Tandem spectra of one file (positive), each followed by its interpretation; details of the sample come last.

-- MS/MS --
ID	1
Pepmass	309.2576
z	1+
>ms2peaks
309.2581 (1000)[C23H33+ (precursor)] 215.1797 (422)[C16H23+] 201.1639 (138)[C15H21+] 107.0860 (130)[C8H11+] 147.1170 (129)[C11H15+]
161.1326 (84)[C12H17+] 95.0861 (76)[C7H11+] 145.1014 (74)[C11H13+] 213.1641 (68)[C16H21+] 93.0705 (63)[C7H9+]
81.0705 (60)[C6H9+] 105.0703 (60)[C8H9+] 159.1171 (57)[C12H15+] 149.1329 (56)[C11H17+] 121.1016 (51)[C9H13+]
133.1014 (51)[C10H13+] 119.0861 (47)[C9H11+] 227.1796 (47)[C17H23+] 199.1484 (47)[C15H19+] 109.1016 (45)[C8H13+]
131.0857 (42)[C10H11+] 135.1170 (37)[C10H15+] 187.1488 (25)[C14H19+] 185.1331 (22)[C14H17+] 253.1953 (22)[C19H25+]
91.0547 (21)[C7H7+] 157.1013 (19)[C12H13+] 79.0550 (18)[C6H7+]
Call: Best ion formula, uncertain: C23H33+. (p = 0.78). Retention 353 s.

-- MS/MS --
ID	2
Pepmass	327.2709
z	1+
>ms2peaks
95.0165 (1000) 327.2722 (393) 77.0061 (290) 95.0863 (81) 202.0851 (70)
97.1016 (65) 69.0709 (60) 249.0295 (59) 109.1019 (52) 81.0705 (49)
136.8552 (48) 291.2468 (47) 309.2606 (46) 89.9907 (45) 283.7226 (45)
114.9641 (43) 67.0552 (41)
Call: Fragments with one fitting formula: 109.1019 C8H13+, 97.1016 C7H13+, 95.0863 C7H11+. Retention 354 s.

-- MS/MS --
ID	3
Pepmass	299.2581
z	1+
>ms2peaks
71.0863 (1000)[C5H11+] 57.0707 (971)[C4H9+] 81.0706 (856)[C6H9+] 141.1274 (809)[C9H17O+] 97.1017 (696)[C7H13+]
83.0862 (663)[C6H11+] 69.0707 (619)[C5H9+] 123.1172 (528)[C9H15+] 95.0861 (520)[C7H11+] 109.1017 (412)[C8H13+]
67.0551 (390)[C5H7+] 245.2264 (298)[C18H29+] 111.1174 (288)[C8H15+] 299.2592 (277)[C18H35O3+ (precursor)] 133.1013 (266)[C10H13+]
107.0858 (261)[C8H11+] 147.1173 (258)[C11H15+] 263.2375 (248)[C18H31O+] 253.2536 (181)[C17H33O+] 121.1017 (176)[C9H13+]
55.0550 (176)[C4H7+] 119.0859 (157)[C9H11+] 163.1480 (147)[C12H19+] 79.0548 (146)[C6H7+] 161.1328 (134)[C12H17+]
135.1170 (129)[C10H15+] 189.1644 (123) 125.1327 (123)[C9H17+]
Call: Likely formula C18H34O3 ([M+H]+, ion C18H35O3+). (p = 0.83). Retention 356 s.
Possible structures for C18H34O3 [M+H]+ (probability): 30% 9-Oxooctadecanoic acid, CCCCCCCCCC(=O)CCCCCCCC(=O)O; 5% 10-Oxooctadecanoic acid, CCCCCCCCC(=O)CCCCCCCCC(=O)O; 4% FA 18:1+1O, CCCCCCCCC1OC1CCCCCCCC(=O)O; 61% other

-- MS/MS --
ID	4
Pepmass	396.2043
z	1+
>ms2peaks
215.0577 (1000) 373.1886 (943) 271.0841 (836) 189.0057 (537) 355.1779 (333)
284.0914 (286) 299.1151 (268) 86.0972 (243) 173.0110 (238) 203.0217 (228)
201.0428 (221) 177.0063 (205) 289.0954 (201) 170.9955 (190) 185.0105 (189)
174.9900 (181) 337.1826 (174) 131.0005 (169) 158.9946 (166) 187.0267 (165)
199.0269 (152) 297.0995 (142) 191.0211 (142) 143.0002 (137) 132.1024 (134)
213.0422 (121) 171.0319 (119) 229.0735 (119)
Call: Likely metal adduct ion. (p = 0.60). Retention 357 s.

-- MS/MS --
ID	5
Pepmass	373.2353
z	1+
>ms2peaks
373.2347 (1000)[C21H34NaO4+ (precursor)] 355.2643 (259) 309.2573 (172) 125.0213 (156)[C4H6NaO3+] 215.1795 (83)[C16H23+]
337.2520 (71) 93.0702 (59)[C7H9+] 199.1472 (55) 109.1016 (46)[C8H13+] 145.1015 (38)[C11H13+]
95.0858 (36)[C7H11+] 81.0707 (36)[C6H9+] 177.0915 (33)[C11H13O2+] 107.0867 (32)[C8H11+] 119.0859 (31)[C9H11+]
138.9159 (30) 117.0716 (30)
Call: Best ion formula, uncertain: C21H34NaO4+. A better scan would help confirm this. (p = 0.69). Retention 358 s.
Possible structures for C21H34O4 [M+Na]+ (probability): 20% Tetrahydrocorticosterone, CC12CC(O)C3C(CCC4CC(O)CCC43C)C1CCC2C(=O)CO; 80% other

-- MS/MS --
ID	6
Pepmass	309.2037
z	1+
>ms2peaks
309.2039 (1000)[C16H30NaO4+ (precursor)] 215.1798 (262)[C16H23+] 107.0859 (106)[C8H11+] 81.0706 (97)[C6H9+] 147.1171 (96)[C11H15+]
201.1640 (84)[C15H21+] 149.1326 (81)[C11H17+] 95.0861 (67)[C7H11+] 161.1328 (67)[C12H17+] 93.0706 (61)[C7H9+]
109.1017 (60)[C8H13+] 213.1636 (59)[C16H21+] 105.0707 (53)[C8H9+] 69.0706 (53)[C5H9+] 133.1017 (52)[C10H13+]
121.1015 (51)[C9H13+] 163.1487 (51)[C12H19+] 199.1483 (47)[C15H19+] 67.0550 (45)[C5H7+] 135.1173 (44)[C10H15+]
267.2104 (35) 164.9164 (35) 79.0549 (35)[C6H7+] 145.1020 (33)[C11H13+] 244.9807 (31)
91.9270 (29) 79.9232 (29) 167.0337 (27)
Call: Likely 2,2,4-Trimethyl-1,3-pentadienol diisobutyrate, CC(C)C(=O)OCC(C)(C)C(OC(=O)C(C)C)C(C)C (C16H30O4, [M+Na]+). Another ion of the same compound would help confirm this. (p = 0.70). Retention 358 s.

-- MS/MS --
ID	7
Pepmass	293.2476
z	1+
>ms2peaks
95.0861 (1000)[C7H11+] 81.0706 (874)[C6H9+] 67.0550 (628)[C5H7+] 109.1016 (610)[C8H13+] 123.1172 (379)[C9H15+]
293.2472 (307)[C19H33O2+ (precursor)] 261.2209 (140) 107.0860 (137)[C8H11+] 137.1327 (131)[C10H17+] 135.1169 (122)[C10H15+]
121.1012 (119)[C9H13+] 243.2106 (111)[C18H27+] 93.0706 (97)[C7H9+] 69.0706 (95)[C5H9+] 173.1324 (82)
131.0857 (76)[C10H11+] 168.1021 (74) 161.1326 (74)[C12H17+] 83.0861 (71)[C6H11+] 147.1170 (64)[C11H15+]
159.1169 (62)[C12H15+] 149.1329 (60)[C11H17+] 177.1279 (58)[C12H17O+] 163.1482 (56)[C12H19+] 151.1482 (55)[C11H19+]
163.1117 (54)[C11H15O+] 119.0860 (53)[C9H11+] 79.0549 (49)[C6H7+]
Call: A weak lead: FA 18:3 methyl ester, C19H32O2, [M+H]+. (p = 0.59). Retention 358 s.

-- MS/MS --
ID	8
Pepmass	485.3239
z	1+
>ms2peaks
485.3260 (1000)[C28H46NaO5+ (precursor)] 397.2724 (486)[C24H38NaO3+] 321.2781 (204)[C19H38NaO2+] 187.0374 (138)[C9H8NaO3+] 347.9328 (56)
Call: Best ion formula, uncertain: C28H46NaO5+. Another ion of the same compound would help confirm this. (p = 0.53). Retention 362 s.

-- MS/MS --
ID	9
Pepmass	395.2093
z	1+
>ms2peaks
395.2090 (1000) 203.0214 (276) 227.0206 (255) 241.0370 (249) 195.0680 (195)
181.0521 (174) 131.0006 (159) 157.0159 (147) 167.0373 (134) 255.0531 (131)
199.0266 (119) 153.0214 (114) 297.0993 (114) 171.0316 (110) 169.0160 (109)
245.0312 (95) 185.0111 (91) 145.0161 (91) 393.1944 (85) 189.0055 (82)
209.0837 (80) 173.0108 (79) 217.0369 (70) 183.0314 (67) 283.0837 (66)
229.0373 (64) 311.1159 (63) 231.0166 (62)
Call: Likely metal adduct ion. (p = 0.73). Retention 364 s.

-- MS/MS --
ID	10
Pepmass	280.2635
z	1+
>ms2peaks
280.2636 (1000)[C18H34NO+ (precursor)] 263.2373 (830)[C18H31O+] 81.0707 (636)[C6H9+] 95.0861 (631)[C7H11+] 245.2264 (631)[C18H29+]
109.1016 (429)[C8H13+] 69.0705 (393)[C5H9+] 83.0862 (332)[C6H11+] 67.0550 (317)[C5H7+] 121.1017 (267)[C9H13+]
133.1015 (257)[C10H13+] 107.0860 (243)[C8H11+] 97.1019 (239)[C7H13+] 123.1174 (216)[C9H15+] 147.1169 (188)[C11H15+]
55.0550 (182)[C4H7+] 161.1328 (176) 135.1172 (164)[C10H15+] 93.0705 (141)[C7H9+] 137.1324 (139)[C10H17+]
119.0857 (138)[C9H11+] 149.1326 (136)[C11H17+] 57.0706 (135)[C4H9+] 163.1486 (131)[C12H19+] 179.1798 (130)[C13H23+]
114.0922 (129)[C6H12NO+] 71.0863 (128)[C5H11+] 100.0764 (122)[C5H10NO+]
Call: A weak lead: FA 18:2 amide, C18H33NO, [M+H]+. (p = 0.66). Retention 364 s.

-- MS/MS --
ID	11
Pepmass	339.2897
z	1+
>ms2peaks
321.2534 (1000) 95.0862 (509)[C7H11+] 81.0705 (472)[C6H9+] 121.1017 (314)[C9H13+] 69.0708 (292)[C5H9+]
109.1018 (289)[C8H13+] 83.0862 (281)[C6H11+] 107.0859 (271)[C8H11+] 113.0600 (234)[C6H9O2+] 149.1331 (234)[C11H17+]
135.1175 (202)[C10H15+] 85.0288 (180)[C4H5O2+] 159.1178 (176)[C12H15+] 87.0446 (162)[C4H7O2+] 119.0856 (158)[C9H11+]
79.0551 (155)[C6H7+] 213.1666 (155) 123.1175 (147)[C9H15+] 227.1790 (133) 147.1163 (132)[C11H15+]
81.0344 (120)[C5H5O+] 201.1633 (118) 64.9016 (103)
Call: Composition C21H39O3+; not identified further. (p = 0.93). Retention 365 s.

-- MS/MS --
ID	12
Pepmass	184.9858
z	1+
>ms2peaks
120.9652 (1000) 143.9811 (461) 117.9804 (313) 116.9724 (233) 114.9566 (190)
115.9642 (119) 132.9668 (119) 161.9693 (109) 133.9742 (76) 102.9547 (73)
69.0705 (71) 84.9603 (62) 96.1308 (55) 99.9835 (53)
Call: Likely inorganic or metal-containing ion. A better scan would help confirm this. (p = 0.78). Retention 368 s.

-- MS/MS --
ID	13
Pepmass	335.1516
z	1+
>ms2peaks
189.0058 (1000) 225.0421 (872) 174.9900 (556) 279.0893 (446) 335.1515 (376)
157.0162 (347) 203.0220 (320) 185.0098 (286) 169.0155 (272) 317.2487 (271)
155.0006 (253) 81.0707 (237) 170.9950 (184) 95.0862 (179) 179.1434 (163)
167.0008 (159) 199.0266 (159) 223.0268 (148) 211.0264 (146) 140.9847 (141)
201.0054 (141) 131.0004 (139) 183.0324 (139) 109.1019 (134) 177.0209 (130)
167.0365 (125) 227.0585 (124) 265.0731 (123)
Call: Reads as nickel adduct ion (NiC16H27N3O+). (p = 0.84). Retention 370 s.

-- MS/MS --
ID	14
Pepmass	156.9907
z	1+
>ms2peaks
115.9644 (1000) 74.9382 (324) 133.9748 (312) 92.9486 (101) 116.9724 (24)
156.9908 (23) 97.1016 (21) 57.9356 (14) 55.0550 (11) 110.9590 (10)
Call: Likely inorganic or metal-containing ion. (p = 0.80). Retention 374 s.

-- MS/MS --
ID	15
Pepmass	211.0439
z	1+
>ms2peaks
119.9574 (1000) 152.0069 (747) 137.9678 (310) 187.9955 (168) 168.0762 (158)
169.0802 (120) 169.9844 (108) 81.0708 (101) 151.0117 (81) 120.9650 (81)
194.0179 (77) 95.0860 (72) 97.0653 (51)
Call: Fragments with one fitting formula: 97.0653 C6H9O+, 81.0708 C6H9+. Ranked ion formulas (unconfirmed): C6H16BrN2O+ 0.11. Retention 379 s.

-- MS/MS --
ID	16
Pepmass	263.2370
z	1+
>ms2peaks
263.2371 (1000)[C18H31O+ (precursor)] 245.2264 (496)[C18H29+] 95.0861 (480)[C7H11+] 81.0706 (406)[C6H9+] 109.1016 (319)[C8H13+]
67.0551 (279)[C5H7+] 133.1015 (203)[C10H13+] 121.1014 (171)[C9H13+] 123.1171 (169)[C9H15+] 119.0859 (159)[C9H11+]
161.1326 (150)[C12H17+] 147.1172 (148)[C11H15+] 57.0708 (137)[C4H9+] 135.1168 (136)[C10H15+] 149.1329 (125)[C11H17+]
175.1481 (121)[C13H19+] 69.0706 (103)[C5H9+] 163.1481 (97)[C12H19+] 105.0703 (95)[C8H9+] 107.0860 (92)[C8H11+]
93.0706 (89)[C7H9+] 83.0862 (86)[C6H11+] 97.1016 (73)[C7H13+] 79.0550 (70)[C6H7+] 189.1641 (61)[C14H21+]
91.0547 (60)[C7H7+] 151.1484 (59)[C11H19+] 137.1327 (57)[C10H17+]
Call: Composition C18H31O+; not identified further. (p = 1.00). Retention 381 s.

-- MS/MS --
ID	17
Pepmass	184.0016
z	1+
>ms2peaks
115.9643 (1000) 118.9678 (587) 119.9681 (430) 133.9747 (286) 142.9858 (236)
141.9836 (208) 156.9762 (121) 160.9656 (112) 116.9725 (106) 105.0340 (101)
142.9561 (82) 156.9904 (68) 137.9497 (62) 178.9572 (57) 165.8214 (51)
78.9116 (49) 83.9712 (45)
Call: Likely inorganic or metal-containing ion. (p = 0.80). Retention 382 s.

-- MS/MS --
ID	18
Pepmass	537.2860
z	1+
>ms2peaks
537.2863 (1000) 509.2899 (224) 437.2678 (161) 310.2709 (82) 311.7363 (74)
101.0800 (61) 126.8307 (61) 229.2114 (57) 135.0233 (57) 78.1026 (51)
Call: Best ion formula, uncertain: C33H37N4O3+. A better scan would help confirm this. Retention 384 s.

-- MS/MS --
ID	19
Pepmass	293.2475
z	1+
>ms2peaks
81.0705 (1000)[C6H9+] 95.0860 (834)[C7H11+] 67.0550 (583)[C5H7+] 109.1017 (415)[C8H13+] 293.2475 (370)[C19H33O2+ (precursor)]
123.1172 (224)[C9H15+] 168.1027 (199) 121.1017 (148)[C9H13+] 151.1478 (137)[C11H19+] 261.2223 (136)[C18H29O+]
137.1324 (134)[C10H17+] 93.0703 (133)[C7H9+] 173.1334 (128) 107.0862 (126)[C8H11+] 131.0855 (121)[C10H11+]
135.1174 (104)[C10H15+] 163.1477 (101)[C12H19+] 83.0860 (100)[C6H11+] 69.0704 (89)[C5H9+] 120.1023 (80)
177.1646 (78)[C13H21+] 161.1319 (77) 79.0551 (76)[C6H7+] 149.1325 (71)[C11H17+] 112.1103 (64)
123.0408 (57) 66.0853 (53) 73.0522 (51)
Call: Likely the lipid FA 18:3 methyl ester (C19H32O2, [M+H]+). (p = 0.72). Retention 387 s.

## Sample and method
Source: Homo sapiens
Instrument: Q Exactive
Material: feces
Time: visit T1
Clinical group: rheumatoid arthritis
Method: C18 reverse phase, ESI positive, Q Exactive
Extract: methanol-water (1:1)
Treatment: anti-inflammatory diet
Title: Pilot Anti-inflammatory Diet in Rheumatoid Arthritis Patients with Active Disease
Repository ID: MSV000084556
